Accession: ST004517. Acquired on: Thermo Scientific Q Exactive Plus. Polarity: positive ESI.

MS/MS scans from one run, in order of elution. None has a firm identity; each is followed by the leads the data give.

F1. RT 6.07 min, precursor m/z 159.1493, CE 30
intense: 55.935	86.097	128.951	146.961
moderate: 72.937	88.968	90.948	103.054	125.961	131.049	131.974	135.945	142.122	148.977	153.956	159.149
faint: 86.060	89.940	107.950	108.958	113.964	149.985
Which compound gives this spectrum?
[M+H]+ of C8H18N2O, probably C3:0 Cadaverine, CCC(=O)NCCCCCN. Some main peaks are unassigned, so the spectrum may be mixed. The spectrum may be mixed.

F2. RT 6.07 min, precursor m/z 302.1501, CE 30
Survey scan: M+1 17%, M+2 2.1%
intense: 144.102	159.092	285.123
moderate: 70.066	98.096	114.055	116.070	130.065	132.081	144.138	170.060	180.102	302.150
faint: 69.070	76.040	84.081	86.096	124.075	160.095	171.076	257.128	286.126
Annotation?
Likely trp-pro, NC(Cc1c[nH]c2ccccc12)C(=O)N1CCCC1C(=O)O or a close isomer (C16H19N3O3, [M+H]+). Class: Carboxylic acids and derivatives. (p = 0.80).
Chance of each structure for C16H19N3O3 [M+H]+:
trp-pro, NC(Cc1c[nH]c2ccccc12)C(=O)N1CCCC1C(=O)O 0.80
something else 0.20
Peaks:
302.150 = precursor
285.123 = C16H17N2O3+
257.128 = C15H17N2O2+
180.102 = C10H14NO2+
170.060 = C11H8NO+
159.092 = C10H11N2+
144.102 = C7H14NO2+
132.081 = C9H10N+
130.065 = C9H8N+
124.075 = C7H10NO+
116.070 = C5H10NO2+
114.055 = C5H8NO2+
98.096 = C6H12N+
86.096 = C5H12N+
84.081 = C5H10N+
76.040 = C2H6NO2+
70.066 = C4H8N+
69.070 = C5H9+

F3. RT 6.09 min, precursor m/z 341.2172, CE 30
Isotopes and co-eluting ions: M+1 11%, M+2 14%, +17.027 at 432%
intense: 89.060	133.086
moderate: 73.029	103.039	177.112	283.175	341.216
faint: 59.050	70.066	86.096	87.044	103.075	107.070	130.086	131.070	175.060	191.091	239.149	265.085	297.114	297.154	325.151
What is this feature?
Likely formula C15H32O8 ([M+H]+, ion C15H33O8+). (p = 0.85).
Chance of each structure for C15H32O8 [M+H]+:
CC(O)COCCOCCOCCOCCOCCOCCO 0.13
OCCCOCCOCCOCCOCCOCCOCCO 0.09
COCCOCCOCCOCCOCCOCCOCCO 0.08
CC(CO)OCCOCCOCCOCCOCCOCCO (in silico) 0.06
something else 0.64
Peaks:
341.216 = precursor
297.154 = C12H25O8+
283.175 = C12H27O7+
177.112 = C8H17O4+
133.086 = C6H13O3+
103.039 = C4H7O3+
89.060 = C4H9O2+
87.044 = C4H7O2+
73.029 = C3H5O2+
59.050 = C3H7O+

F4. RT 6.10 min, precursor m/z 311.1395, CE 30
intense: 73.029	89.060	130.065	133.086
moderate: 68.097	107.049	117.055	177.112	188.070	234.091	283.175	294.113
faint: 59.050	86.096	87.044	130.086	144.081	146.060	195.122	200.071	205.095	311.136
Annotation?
Likely formula C18H18N2O3 ([M+H]+, ion C18H19N2O3+). (p = 0.83) The spectrum may be mixed.
Chance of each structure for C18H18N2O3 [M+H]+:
O=C(O)C(Cc1c[nH]c2ccccc12)NCc1ccc(O)cc1 0.15
O=C(O)C(Cc1c[nH]c2ccccc12)NCc1ccccc1O 0.05
something else 0.80
Peaks:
311.136 = precursor
294.113 = C18H16NO3+
234.091 = C16H12NO+
188.070 = C11H10NO2+
146.060 = C9H8NO+
130.065 = C9H8N+
117.055 = C5H9O3+
107.049 = C7H7O+
87.044 = C4H7O2+
73.029 = C3H5O2+
59.050 = C3H7O+

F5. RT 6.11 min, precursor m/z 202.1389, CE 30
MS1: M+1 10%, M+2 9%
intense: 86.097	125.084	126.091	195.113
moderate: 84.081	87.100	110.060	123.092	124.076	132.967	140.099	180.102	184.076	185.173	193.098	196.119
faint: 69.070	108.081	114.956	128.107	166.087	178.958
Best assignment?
Reads as multiply charged ion. This ion alone may not settle the call. (p = 0.90)

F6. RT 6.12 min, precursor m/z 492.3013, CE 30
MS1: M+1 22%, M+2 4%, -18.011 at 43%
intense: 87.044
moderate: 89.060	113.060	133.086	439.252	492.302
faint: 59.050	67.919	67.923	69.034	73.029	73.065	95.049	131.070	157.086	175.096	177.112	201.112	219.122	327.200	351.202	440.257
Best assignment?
[M+NH4]+ of C20H42O12; a weak lead is OCCOCCOCCOCCOCCOOCCOCCOCCOCCOCCO or something close to it. Class: Organooxygen compounds. (p = 0.52).
Chance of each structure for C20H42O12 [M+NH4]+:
OCCOCCOCCOCCOCCOOCCOCCOCCOCCOCCO 0.20
something else 0.80
Peaks:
492.302 = precursor
439.252 = C20H39O10+
175.096 = C8H15O4+
157.086 = C8H13O3+
133.086 = C6H13O3+
131.070 = C6H11O3+
113.060 = C6H9O2+
89.060 = C4H9O2+
87.044 = C4H7O2+
73.065 = C4H9O+
73.029 = C3H5O2+

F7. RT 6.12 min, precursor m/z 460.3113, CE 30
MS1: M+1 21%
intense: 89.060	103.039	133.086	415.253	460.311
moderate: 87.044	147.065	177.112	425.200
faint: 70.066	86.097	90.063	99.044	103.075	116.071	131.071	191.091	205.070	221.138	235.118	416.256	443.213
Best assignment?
[M+NH4]+ of C20H42O10; best candidate, uncertain: PEG-10EO, CCOCCOCCOCCOCCOCCOCCOCCOCCOCCO. Class: Organooxygen compounds. (p = 0.52).
Chance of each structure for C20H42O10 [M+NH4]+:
PEG-10EO, CCOCCOCCOCCOCCOCCOCCOCCOCCOCCO 0.52
something else 0.48
Peaks:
460.311 = precursor
415.253 = C18H39O10+
221.138 = C10H21O5+
205.070 = C8H13O6+
191.091 = C8H15O5+
177.112 = C8H17O4+
147.065 = C6H11O4+
133.086 = C6H13O3+
131.071 = C6H11O3+
103.075 = C5H11O2+
103.039 = C4H7O3+
99.044 = C5H7O2+
89.060 = C4H9O2+
87.044 = C4H7O2+

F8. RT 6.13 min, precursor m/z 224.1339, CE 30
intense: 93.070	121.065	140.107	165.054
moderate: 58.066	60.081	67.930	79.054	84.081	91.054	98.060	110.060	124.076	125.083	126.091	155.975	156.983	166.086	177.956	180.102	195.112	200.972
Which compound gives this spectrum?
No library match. No confident formula. Low-mass fragments fit 60.081 C3H10N+, 58.066 C3H8N+. The spectrum may be mixed.

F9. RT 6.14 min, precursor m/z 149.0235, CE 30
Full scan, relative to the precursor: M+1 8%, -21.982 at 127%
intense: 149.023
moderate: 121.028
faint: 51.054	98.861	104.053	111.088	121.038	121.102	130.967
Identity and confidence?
Best ion formula, uncertain: C8H5O3+. May be an in-source fragment.

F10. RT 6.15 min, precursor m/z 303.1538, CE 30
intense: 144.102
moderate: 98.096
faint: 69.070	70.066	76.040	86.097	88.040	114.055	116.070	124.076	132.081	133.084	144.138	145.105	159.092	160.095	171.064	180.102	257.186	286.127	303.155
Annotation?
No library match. Tentative formulas, best first: C13H23N2O6+ 0.64. Top candidate: [M+H]+ of C13H22N2O6. Under C13H23N2O6+: fragment formulas: 180.102 C10H14NO2+, 144.102 C7H14NO2+, 98.096 C6H12N+, 76.040 C2H6NO2+, 69.070 C5H9+. The spectrum may be mixed.

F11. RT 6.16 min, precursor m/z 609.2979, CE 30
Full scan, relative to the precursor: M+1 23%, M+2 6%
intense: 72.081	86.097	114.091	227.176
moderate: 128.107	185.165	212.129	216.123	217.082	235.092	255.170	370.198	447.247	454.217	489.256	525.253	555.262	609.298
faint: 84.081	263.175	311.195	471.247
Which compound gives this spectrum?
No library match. Tentative formulas, best first: C25H45N4O13+ 0.68. Top candidate: [M+H]+ of C25H44N4O13. Under C25H45N4O13+: fragment formulas: 370.198 C17H28N3O6+, 263.175 C15H23N2O2+, 255.170 C13H23N2O3+, 235.092 C8H15N2O6+, 227.176 C12H23N2O2+, 217.082 C8H13N2O5+, 216.123 C10H18NO4+, 212.129 C11H18NO3+, 185.165 C10H21N2O+, 128.107 C7H14NO+, 114.091 C6H12NO+, 86.097 C5H12N+, 84.081 C5H10N+, 72.081 C4H10N+. Losses from the precursor: C6H10O5 to 447.247.

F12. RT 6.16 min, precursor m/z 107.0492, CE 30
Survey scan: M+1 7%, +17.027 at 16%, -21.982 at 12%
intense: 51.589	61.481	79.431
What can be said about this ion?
Composition C7H7O+; not identified further. May be an in-source fragment. Some main peaks are unassigned, so the spectrum may be mixed.

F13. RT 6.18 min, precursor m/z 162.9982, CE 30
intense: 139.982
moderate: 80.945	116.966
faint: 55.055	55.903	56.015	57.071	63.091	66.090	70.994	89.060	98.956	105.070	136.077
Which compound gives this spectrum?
Reads as inorganic or metal-containing ion. (p = 0.80) The spectrum may be mixed.

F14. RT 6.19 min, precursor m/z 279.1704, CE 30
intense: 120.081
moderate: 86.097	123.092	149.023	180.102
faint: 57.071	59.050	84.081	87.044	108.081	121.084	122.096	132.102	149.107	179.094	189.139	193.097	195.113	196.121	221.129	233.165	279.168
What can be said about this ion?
[M+H]+ of C15H22N2O3; a weak lead is H-Ile-Phe, CCC(C)C(N)C(=O)NC(Cc1ccccc1)C(=O)O or something close to it. Class: Carboxylic acids and derivatives. (p = 0.60) The spectrum may be mixed.
Chance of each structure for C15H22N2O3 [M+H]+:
H-Leu-Phe-OH, CC(C)CC(N)C(=O)NC(Cc1ccccc1)C(=O)O 0.12
H-Phe-Leu-OH, CC(C)CC(NC(=O)C(N)Cc1ccccc1)C(=O)O 0.06
H-Ile-Phe, CCC(C)C(N)C(=O)NC(Cc1ccccc1)C(=O)O 0.05
Phenylalanylisoleucine, CCC(C)C(NC(=O)C(N)Cc1ccccc1)C(=O)O 0.03
something else 0.74
Peaks:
279.168 = precursor
233.165 = C14H21N2O+
180.102 = C10H14NO2+
149.023 = C8H5O3+
132.102 = C6H14NO2+
123.092 = C7H11N2+
120.081 = C8H10N+
86.097 = C5H12N+
84.081 = C5H10N+
57.071 = C4H9+

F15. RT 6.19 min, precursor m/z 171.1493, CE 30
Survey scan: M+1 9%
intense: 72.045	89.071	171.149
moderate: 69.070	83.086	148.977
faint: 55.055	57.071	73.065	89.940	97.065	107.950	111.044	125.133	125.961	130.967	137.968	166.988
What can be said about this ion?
Likely formula C9H18N2O ([M+H]+, ion C9H19N2O+). (p = 0.88).
Chance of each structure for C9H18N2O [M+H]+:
3-Cyclohexyl-1,1-dimethylurea, CN(C)C(=O)NC1CCCCC1 0.27
something else 0.73
Peaks:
171.149 = precursor
89.071 = C3H9N2O+
83.086 = C6H11+
72.045 = C3H6NO+
69.070 = C5H9+
55.055 = C4H7+

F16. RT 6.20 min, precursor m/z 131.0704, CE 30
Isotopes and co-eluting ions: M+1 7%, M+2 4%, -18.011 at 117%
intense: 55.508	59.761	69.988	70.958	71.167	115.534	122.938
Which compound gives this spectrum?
Best ion formula, uncertain: C6H11O3+. Some main peaks are unassigned, so the spectrum may be mixed.

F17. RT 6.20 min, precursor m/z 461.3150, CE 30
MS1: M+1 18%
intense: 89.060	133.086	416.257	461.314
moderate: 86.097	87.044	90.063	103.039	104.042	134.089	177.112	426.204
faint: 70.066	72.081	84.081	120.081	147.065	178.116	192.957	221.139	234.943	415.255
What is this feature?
Likely formula C20H42O10 ([M+NH4]+, ion C20H46NO10+). Class: Organooxygen compounds. The selected precursor is its M+1 isotope peak. (p = 0.83)

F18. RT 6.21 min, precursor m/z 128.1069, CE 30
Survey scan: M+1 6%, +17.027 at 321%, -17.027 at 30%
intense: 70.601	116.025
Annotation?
Composition C7H14NO+; not identified further. This scan alone may not settle the call. Some main peaks are unassigned, so the spectrum may be mixed.

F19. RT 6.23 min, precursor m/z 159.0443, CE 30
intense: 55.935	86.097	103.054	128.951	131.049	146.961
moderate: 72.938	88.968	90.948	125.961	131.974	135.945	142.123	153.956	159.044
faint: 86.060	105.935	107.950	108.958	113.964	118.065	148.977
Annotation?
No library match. No confident formula. Losses from the precursor: CO to 131.049. Low-mass fragments fit 103.054 C8H7+, 86.060 C4H8NO+. The spectrum may be mixed.

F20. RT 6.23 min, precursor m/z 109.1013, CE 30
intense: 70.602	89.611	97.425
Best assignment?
Composition C8H13+; not identified further. May be an in-source fragment. Some main peaks are unassigned, so the spectrum may be mixed. The spectrum may be mixed.

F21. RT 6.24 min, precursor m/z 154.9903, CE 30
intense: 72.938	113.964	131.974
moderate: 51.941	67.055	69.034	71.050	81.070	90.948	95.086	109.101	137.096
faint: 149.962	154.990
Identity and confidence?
Reads as inorganic or metal-containing ion. (p = 0.80) The spectrum may be mixed.

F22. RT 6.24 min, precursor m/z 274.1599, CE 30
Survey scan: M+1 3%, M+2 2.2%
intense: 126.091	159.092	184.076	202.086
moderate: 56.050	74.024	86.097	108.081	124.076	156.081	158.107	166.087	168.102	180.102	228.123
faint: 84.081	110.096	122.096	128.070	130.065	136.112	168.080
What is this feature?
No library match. No confident formula. Low-mass fragments fit 156.081 C11H10N+, 136.112 C9H14N+, 130.065 C9H8N+, 126.091 C7H12NO+, 124.076 C7H10NO+, 122.096 C8H12N+, 110.096 C7H12N+, 108.081 C7H10N+, 86.097 C5H12N+, 84.081 C5H10N+, 74.024 C2H4NO2+, 56.050 C3H6N+.
